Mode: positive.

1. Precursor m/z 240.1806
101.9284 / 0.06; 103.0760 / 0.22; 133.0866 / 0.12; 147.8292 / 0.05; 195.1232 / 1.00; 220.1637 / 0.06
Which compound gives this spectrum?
Losses from the precursor: C2H7N to 195.1232. It comes off at 7.7 min.

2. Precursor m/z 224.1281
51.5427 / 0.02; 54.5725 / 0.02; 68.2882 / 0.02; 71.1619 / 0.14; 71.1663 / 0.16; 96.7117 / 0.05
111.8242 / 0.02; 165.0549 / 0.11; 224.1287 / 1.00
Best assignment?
Ion formula C12H18NO3+; adduct and structure open. This scan alone may not settle the call. It comes off at 8.0 min.

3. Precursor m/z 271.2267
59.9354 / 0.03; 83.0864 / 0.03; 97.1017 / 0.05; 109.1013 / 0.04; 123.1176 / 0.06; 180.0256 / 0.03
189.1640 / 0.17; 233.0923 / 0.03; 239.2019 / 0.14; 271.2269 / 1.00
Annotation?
Ion C16H31O3+, likely [M+H]+ of C16H30O3; structure open. It comes off at 8.0 min.
Peaks:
  271.2269 = C16H31O3+ (precursor)
  239.2019 = C15H27O2+
  189.1640 = C14H21+
  123.1176 = C9H15+
  109.1013 = C8H13+
  97.1017 = C7H13+
  83.0864 = C6H11+
Ranked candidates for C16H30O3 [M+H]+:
  methyl (4E,7S)-7-methoxytetradec-4-enoate, CCCCCCCC(CC=CCCC(=O)OC)OC, p=0.08
  methyl 14-oxopentadecanoate, COC(=O)CCCCCCCCCCCCC(C)=O, p=0.06
  COCC=CCCCCCCCCCCC(=O)OC (in silico), p=0.05
  not listed, p=0.81

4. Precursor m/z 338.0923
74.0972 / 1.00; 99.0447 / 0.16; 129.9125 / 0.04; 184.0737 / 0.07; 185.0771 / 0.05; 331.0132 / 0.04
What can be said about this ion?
Low-mass fragments fit 99.0447 C5H7O2+, 74.0972 C4H12N+. It comes off at 8.3 min.

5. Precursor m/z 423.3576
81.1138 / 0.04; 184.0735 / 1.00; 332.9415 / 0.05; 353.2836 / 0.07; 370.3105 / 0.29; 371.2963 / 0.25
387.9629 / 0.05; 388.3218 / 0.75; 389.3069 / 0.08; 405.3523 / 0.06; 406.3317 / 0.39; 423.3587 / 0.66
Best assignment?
Losses from the precursor: NH3 to 406.3317, H2O + NH3 to 388.3218. It comes off at 8.4 min.

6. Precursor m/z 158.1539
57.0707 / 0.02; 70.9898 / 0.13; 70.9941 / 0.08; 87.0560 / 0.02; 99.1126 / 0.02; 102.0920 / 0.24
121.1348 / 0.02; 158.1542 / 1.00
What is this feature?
Best ion formula, uncertain: C9H20NO+. It comes off at 8.4 min.
Peaks:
  158.1542 = C9H20NO+ (precursor)
  102.0920 = C5H12NO+
  57.0707 = C4H9+

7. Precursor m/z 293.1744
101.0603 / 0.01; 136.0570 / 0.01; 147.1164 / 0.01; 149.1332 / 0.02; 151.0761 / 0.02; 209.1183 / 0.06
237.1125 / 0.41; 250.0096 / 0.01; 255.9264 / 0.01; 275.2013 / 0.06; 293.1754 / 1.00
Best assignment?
Best ion formula, uncertain: C17H25O4+. It comes off at 8.7 min.
Peaks:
  293.1754 = C17H25O4+ (precursor)
  237.1125 = C13H17O4+
  209.1183 = C12H17O3+
  151.0761 = C9H11O2+

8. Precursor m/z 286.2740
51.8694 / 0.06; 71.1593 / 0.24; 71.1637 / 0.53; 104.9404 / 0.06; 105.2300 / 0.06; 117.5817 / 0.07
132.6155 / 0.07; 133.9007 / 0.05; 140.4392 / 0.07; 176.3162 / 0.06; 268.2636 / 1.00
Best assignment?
Ion C17H36NO2+, likely [M+H]+ of C17H35NO2; structure open. It comes off at 9.0 min.
Peaks:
  268.2636 = C17H34NO+

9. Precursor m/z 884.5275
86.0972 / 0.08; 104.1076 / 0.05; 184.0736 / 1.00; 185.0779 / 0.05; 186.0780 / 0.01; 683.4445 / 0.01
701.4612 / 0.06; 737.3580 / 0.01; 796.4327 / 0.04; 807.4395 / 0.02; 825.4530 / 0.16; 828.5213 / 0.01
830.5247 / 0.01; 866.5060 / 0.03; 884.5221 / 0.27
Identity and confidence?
Low-mass fragments fit 104.1076 C5H14NO+, 86.0972 C5H12N+. It comes off at 9.2 min.

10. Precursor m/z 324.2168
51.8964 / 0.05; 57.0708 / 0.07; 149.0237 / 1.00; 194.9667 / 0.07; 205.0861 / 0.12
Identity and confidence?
Tentatively 2-O-(3-methylbutyl) 1-O-pentyl benzene-1,2-dicarboxylate, CCCCCOC(=O)c1ccccc1C(=O)OCCC(C)C or a related isomer (C18H26O4, [M+NH4]+). It comes off at 9.3 min.
Peaks:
  149.0237 = C8H5O3+
  57.0708 = C4H9+

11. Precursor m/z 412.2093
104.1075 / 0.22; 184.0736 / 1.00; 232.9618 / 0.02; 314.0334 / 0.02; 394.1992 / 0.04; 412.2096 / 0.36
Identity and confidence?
Ion C17H35NO8P+, likely [M+H]+ of C17H34NO8P; structure open. Class: Glycerophospholipids. It comes off at 9.4 min.
Peaks:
  412.2096 = C17H35NO8P+ (precursor)
  394.1992 = C17H33NO7P+
  104.1075 = C5H14NO+

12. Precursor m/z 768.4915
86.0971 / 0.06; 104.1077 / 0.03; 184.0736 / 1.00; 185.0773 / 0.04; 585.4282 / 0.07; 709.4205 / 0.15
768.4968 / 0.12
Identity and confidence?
Losses from the precursor: C3H9N to 709.4205. Low-mass fragments fit 86.0971 C5H12N+. It comes off at 9.6 min.

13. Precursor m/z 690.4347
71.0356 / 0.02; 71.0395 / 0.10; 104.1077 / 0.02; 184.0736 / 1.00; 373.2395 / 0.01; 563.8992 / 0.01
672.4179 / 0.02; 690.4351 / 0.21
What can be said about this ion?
Best ion formula, uncertain: C35H65NO10P+. It comes off at 9.6 min.

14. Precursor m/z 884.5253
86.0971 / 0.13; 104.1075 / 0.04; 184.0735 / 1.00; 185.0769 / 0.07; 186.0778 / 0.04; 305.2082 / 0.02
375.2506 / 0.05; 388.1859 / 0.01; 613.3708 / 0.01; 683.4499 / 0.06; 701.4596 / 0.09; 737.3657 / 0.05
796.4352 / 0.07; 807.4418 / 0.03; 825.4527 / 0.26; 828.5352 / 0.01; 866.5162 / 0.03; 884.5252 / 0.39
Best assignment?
Losses from the precursor: C3H9N to 825.4527. Low-mass fragments fit 86.0971 C5H12N+. It comes off at 10.0 min.

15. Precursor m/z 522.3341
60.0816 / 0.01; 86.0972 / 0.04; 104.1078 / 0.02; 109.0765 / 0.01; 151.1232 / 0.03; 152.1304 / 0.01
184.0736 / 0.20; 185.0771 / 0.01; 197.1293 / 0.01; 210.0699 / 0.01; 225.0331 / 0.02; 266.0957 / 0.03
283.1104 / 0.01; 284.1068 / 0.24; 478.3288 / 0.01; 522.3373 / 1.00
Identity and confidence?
Low-mass fragments fit 151.1232 C9H15N2+, 104.1078 C5H14NO+, 86.0972 C5H12N+. It comes off at 10.6 min.

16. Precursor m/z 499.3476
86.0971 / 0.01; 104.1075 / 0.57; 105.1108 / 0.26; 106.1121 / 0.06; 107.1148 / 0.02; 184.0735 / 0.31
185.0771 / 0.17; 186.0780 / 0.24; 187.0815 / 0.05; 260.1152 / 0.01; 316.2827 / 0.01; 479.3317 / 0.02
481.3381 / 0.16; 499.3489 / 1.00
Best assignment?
Losses from the precursor: H2O to 481.3381. Low-mass fragments fit 104.1075 C5H14NO+. Possible markers: 104.1075 (choline). It comes off at 11.1 min.

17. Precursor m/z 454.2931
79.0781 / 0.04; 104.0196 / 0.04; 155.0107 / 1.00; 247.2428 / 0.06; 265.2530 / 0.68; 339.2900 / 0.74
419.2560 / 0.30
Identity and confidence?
Lipid LPA 18:1 (C21H41O7P, [M+NH4]+); chains and positions are not fixed. This scan alone may not settle the call. It comes off at 11.2 min.
Peaks:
  419.2560 = C21H40O6P+
  265.2530 = C18H33O+
  247.2428 = C18H31+
  155.0107 = C3H8O5P+

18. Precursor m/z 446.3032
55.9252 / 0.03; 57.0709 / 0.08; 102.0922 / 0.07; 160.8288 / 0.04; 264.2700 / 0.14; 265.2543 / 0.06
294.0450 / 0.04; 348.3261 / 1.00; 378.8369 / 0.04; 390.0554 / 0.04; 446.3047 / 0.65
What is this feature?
Best ion formula, uncertain: C23H45NO5P+. This ion alone may not settle the call. It comes off at 11.2 min.
Peaks:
  446.3047 = C23H45NO5P+ (precursor)
  348.3261 = C23H42NO+
  264.2700 = C18H34N+
  102.0922 = C5H12NO+
  57.0709 = C4H9+

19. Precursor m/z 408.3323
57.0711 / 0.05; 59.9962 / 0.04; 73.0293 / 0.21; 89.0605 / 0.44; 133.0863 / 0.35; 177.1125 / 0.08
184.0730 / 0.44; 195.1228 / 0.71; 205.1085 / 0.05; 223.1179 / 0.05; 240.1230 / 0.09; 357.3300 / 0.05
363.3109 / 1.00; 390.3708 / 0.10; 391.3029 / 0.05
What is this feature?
Formula candidates: C21H46NO6+ (score 0.85, explains 66%). Top candidate: [M+NH4]+ of C21H42O6. Under C21H46NO6+: fragment formulas: 363.3109 C20H43O5+, 223.1179 C9H19O6+, 205.1085 C9H17O5+, 195.1228 C8H19O5+, 73.0293 C3H5O2+. Losses from the precursor: CH3NO to 363.3109. It comes off at 11.4 min.

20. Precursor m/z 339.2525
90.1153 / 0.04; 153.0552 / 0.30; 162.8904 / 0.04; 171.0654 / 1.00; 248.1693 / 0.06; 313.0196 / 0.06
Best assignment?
Best ion formula, uncertain: C20H35O4+. It comes off at 11.8 min.
Peaks:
  171.0654 = C8H11O4+
  153.0552 = C8H9O3+

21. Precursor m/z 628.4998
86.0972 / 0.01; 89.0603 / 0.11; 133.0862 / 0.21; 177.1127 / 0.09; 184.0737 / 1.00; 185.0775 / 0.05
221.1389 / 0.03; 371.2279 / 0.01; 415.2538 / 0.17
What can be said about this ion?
Low-mass fragments fit 133.0862 C6H13O3+, 89.0603 C4H9O2+. Possible markers: 133.0862 (polyethylene glycol unit). It comes off at 11.8 min.

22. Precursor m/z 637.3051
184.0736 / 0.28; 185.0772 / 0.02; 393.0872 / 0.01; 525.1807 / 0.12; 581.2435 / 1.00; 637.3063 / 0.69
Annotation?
Best ion formula, uncertain: C33H51O8P2+. This ion alone may not settle the call. It comes off at 11.9 min.
Peaks:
  637.3063 = C33H51O8P2+ (precursor)
  581.2435 = C29H43O8P2+
  525.1807 = C25H35O8P2+

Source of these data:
Acquired on: Q Exactive
Study design: LC-MS/MS data from mouse whole brain lipid extracts and lipid standard mixes were acquired to support FDR-controlled metabolite annotation for imaging mass spectrometry. The runs differ mainly in collision energy and sample type (brain extract vs standard mix).
Preparation in this study: Mouse whole brain chloroform lipid extract diluted 3x; reverse phase LC, Q Exactive, positive electrospray, MS/MS with inclusion list at several collision energies.
Run type: standard
Material: lipid standard mix
Study: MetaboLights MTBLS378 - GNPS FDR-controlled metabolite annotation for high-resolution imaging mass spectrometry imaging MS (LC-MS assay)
